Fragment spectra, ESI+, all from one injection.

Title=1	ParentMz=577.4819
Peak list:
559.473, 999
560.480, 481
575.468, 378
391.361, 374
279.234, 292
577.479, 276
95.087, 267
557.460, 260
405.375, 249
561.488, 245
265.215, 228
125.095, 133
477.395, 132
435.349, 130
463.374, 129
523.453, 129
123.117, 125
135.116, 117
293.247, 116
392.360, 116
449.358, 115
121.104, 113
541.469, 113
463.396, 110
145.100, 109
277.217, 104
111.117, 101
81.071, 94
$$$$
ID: Best ion formula, uncertain: C36H65O5+. Observed at 12.1 min.

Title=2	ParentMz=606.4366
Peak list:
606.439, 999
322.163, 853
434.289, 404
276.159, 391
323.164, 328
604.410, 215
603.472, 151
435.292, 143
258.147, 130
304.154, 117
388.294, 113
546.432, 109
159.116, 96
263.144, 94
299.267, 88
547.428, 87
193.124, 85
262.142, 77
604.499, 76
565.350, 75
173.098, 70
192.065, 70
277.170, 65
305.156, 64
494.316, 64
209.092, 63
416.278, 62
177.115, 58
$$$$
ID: Best ion formula, uncertain: C35H60NO7+. Observed at 12.2 min.

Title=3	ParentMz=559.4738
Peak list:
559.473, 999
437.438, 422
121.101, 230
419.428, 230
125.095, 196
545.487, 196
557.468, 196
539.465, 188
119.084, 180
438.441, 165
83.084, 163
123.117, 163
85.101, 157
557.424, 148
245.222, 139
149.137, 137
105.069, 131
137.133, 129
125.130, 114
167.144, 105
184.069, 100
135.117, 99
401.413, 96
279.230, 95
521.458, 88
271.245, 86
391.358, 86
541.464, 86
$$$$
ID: Best ion formula, uncertain: C36H63O4+. This scan alone may not settle the call. Observed at 12.2 min.

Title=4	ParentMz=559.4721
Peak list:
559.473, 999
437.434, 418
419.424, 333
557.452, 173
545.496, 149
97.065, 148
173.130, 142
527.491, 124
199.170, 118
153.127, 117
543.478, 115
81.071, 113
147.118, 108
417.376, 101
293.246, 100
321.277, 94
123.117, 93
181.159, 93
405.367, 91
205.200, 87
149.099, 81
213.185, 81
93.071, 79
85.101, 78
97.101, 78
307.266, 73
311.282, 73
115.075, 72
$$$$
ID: Best ion formula, uncertain: C36H63O4+. Observed at 12.4 min.

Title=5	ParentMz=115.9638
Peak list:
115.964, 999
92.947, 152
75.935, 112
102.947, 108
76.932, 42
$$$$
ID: Likely inorganic or metal-containing ion. Estimated probability 0.80. Observed at 12.4 min.

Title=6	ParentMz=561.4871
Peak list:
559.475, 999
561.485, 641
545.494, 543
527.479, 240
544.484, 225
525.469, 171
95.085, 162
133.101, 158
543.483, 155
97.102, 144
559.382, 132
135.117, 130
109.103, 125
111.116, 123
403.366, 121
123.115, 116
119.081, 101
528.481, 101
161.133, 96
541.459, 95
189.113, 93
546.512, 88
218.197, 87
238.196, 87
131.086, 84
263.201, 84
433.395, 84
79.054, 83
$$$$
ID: Best ion formula, uncertain: C36H65O4+. Observed at 12.4 min.

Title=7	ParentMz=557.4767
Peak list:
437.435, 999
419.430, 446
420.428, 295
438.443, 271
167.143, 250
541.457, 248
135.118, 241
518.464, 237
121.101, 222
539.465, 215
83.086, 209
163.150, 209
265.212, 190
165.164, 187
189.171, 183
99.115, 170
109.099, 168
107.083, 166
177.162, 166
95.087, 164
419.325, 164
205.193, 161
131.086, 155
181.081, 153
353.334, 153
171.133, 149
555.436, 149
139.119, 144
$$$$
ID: Best ion formula, uncertain: C33H65O6+. Observed at 12.4 min.

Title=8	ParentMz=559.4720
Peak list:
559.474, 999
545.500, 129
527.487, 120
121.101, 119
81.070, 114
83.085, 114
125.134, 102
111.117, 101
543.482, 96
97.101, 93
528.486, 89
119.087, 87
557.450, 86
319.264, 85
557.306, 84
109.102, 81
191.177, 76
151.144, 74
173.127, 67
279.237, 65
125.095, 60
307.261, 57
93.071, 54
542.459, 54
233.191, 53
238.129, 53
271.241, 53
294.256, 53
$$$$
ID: Best ion formula, uncertain: C36H63O4+. Observed at 12.4 min.

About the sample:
Sample origin: Homo sapiens
Acquired on: maXis 4G
Study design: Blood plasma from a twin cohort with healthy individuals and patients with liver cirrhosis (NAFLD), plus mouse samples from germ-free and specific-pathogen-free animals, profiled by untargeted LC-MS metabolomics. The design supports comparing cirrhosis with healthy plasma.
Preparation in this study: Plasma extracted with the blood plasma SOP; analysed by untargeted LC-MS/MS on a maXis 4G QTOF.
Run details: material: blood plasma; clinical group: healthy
Data set: Nobel twin study blood plasma
